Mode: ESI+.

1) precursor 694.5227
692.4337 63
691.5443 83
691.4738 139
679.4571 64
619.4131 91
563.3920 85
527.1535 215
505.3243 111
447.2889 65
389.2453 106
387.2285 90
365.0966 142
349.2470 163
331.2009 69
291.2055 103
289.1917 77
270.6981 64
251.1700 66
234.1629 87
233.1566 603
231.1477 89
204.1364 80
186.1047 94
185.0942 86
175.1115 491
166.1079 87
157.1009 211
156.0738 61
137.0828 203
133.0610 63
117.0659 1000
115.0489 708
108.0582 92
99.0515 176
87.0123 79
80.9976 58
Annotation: By mass alone: 157.1009 C12H13+, 117.0659 C4H9N2O2+. No confident formula. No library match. Eluted at 6.6 min.

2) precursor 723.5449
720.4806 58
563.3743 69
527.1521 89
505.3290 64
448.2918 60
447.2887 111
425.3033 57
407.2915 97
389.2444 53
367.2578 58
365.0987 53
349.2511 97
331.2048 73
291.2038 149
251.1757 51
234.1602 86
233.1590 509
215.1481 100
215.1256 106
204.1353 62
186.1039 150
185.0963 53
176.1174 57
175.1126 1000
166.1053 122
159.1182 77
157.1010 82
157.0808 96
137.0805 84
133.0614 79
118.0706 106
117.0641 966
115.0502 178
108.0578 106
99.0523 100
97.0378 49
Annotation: By mass alone: 157.1010 C12H13+, 115.0502 C4H7N2O2+. No confident formula. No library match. Eluted at 6.7 min.

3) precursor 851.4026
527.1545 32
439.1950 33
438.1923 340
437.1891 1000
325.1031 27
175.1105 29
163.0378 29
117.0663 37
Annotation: Best ion formula, uncertain: C48H60NaO12+. (p = 0.79). Eluted at 4.6 min.
Possible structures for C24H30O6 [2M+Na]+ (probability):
  Eplerenone, COC(=O)C1CC2=CC(=O)CCC2(C)C23OC2CC2(C)C(CCC24CCC(=O)O4)C13 0.30
  other 0.70

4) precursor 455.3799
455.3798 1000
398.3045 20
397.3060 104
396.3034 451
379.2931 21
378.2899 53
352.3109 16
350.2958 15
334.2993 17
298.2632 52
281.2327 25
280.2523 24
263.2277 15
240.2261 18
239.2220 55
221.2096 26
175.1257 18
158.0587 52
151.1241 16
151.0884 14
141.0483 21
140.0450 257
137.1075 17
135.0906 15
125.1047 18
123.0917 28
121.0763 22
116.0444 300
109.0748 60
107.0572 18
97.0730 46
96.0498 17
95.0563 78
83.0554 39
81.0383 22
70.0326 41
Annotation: By mass alone: 140.0450 C5H6N3O2+, 123.0917 C7H11N2+. No confident formula. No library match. Eluted at 4.8 min.

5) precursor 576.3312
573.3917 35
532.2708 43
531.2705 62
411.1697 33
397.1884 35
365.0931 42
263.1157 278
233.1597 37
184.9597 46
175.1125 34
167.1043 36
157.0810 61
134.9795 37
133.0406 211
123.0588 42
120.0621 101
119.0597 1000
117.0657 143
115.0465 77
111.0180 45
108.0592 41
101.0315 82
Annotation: By mass alone: 119.0597 C7H7N2+, 117.0657 C4H9N2O2+. No confident formula. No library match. Eluted at 6.1 min.

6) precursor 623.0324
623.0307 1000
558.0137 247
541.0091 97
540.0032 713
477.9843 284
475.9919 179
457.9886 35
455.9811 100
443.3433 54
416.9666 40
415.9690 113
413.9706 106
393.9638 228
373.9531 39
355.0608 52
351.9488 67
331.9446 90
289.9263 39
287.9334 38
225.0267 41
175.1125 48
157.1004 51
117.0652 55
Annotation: By mass alone: 157.1004 C12H13+, 117.0652 C4H9N2O2+. No confident formula. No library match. Eluted at 6.6 min.

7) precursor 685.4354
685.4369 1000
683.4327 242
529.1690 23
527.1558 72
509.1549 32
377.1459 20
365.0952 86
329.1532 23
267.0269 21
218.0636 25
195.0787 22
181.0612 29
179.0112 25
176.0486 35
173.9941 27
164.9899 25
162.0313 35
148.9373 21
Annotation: Best ion formula, uncertain: C42H63NaO4P+. This ion alone may not settle the call. Eluted at 8.4 min.

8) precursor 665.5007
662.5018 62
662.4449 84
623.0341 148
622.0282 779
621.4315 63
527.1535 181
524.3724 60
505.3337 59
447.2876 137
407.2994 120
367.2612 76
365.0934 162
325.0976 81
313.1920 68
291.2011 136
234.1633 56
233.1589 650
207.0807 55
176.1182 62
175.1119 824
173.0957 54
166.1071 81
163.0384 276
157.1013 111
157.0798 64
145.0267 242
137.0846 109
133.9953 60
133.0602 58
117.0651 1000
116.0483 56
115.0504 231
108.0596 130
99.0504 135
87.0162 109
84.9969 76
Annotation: By mass alone: 157.1013 C12H13+, 117.0651 C4H9N2O2+, 115.0504 C4H7N2O2+. No confident formula. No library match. Eluted at 6.4 min.

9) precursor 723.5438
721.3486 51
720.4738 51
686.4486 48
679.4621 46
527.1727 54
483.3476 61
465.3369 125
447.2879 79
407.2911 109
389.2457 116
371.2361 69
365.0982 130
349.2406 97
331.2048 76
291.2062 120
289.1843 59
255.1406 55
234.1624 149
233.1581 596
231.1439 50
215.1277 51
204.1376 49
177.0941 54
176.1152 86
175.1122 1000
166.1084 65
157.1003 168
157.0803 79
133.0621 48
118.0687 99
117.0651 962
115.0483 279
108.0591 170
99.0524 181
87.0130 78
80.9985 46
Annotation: By mass alone: 157.1003 C12H13+, 117.0651 C4H9N2O2+. No confident formula. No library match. Eluted at 6.7 min.

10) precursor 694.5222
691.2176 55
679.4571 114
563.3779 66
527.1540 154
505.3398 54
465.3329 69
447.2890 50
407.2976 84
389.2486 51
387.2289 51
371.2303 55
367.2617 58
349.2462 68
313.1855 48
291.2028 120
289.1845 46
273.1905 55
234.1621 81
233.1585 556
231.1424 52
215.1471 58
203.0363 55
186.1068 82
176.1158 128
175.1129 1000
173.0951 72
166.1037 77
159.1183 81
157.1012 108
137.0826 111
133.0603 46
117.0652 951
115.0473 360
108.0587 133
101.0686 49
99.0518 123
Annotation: By mass alone: 157.1012 C12H13+, 117.0652 C4H9N2O2+. No confident formula. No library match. Eluted at 6.6 min.

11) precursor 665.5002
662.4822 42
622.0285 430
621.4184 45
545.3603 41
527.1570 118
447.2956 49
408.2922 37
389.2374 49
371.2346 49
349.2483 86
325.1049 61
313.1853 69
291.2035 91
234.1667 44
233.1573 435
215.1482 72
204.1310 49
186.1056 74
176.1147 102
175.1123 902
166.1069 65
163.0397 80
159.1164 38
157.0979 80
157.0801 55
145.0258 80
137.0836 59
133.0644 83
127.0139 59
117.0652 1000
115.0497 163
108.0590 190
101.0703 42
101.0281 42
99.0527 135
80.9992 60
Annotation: By mass alone: 117.0652 C4H9N2O2+, 115.0497 C4H7N2O2+. No confident formula. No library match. Eluted at 6.4 min.

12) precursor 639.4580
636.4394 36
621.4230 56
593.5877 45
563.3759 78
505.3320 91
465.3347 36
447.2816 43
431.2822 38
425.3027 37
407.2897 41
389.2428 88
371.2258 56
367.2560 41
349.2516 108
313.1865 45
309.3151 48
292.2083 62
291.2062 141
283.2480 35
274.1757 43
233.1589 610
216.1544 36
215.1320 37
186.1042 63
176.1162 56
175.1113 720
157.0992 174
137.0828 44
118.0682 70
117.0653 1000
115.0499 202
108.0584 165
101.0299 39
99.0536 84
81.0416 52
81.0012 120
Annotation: By mass alone: 117.0653 C4H9N2O2+, 115.0499 C4H7N2O2+. No confident formula. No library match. Eluted at 6.3 min.

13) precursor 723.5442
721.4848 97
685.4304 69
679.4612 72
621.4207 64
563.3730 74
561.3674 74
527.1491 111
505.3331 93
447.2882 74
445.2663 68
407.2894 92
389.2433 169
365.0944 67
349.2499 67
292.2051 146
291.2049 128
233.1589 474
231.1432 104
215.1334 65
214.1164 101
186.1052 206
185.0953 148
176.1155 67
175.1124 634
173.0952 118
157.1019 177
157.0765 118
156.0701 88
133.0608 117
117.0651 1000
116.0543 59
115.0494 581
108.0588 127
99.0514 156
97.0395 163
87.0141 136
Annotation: By mass alone: 157.1019 C12H13+, 157.0765 C10H9N2+, 117.0651 C4H9N2O2+, 115.0494 C4H7N2O2+, 97.0395 C4H5N2O+. No confident formula. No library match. Eluted at 6.8 min.

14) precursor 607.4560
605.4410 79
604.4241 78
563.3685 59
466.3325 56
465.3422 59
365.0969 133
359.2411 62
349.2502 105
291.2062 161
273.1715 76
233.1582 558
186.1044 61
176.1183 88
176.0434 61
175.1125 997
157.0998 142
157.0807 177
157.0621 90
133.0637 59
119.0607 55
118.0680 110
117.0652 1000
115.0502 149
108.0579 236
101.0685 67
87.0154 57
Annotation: By mass alone: 119.0607 C7H7N2+, 117.0652 C4H9N2O2+, 115.0502 C4H7N2O2+. No confident formula. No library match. Eluted at 6.1 min.

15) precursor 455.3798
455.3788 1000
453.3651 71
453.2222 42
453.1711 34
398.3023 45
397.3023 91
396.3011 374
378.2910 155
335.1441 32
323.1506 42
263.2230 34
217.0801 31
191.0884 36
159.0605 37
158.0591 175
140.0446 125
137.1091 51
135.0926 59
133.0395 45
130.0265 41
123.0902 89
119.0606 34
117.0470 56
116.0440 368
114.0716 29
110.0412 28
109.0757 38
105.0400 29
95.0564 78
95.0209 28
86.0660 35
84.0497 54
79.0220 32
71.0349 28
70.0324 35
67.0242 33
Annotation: By mass alone: 140.0446 C5H6N3O2+, 119.0606 C7H7N2+, 109.0757 C6H9N2+. No confident formula. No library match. Eluted at 4.8 min.

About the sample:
Instrument: impact HD
Sample metadata: medium: ISP2 agar; extract: 50% methanol in water; method: C18 reversed phase, positive ESI, Q-TOF (impact HD); run type: medium control
Dataset: Amycolatopsis sp AA4 - small dataset
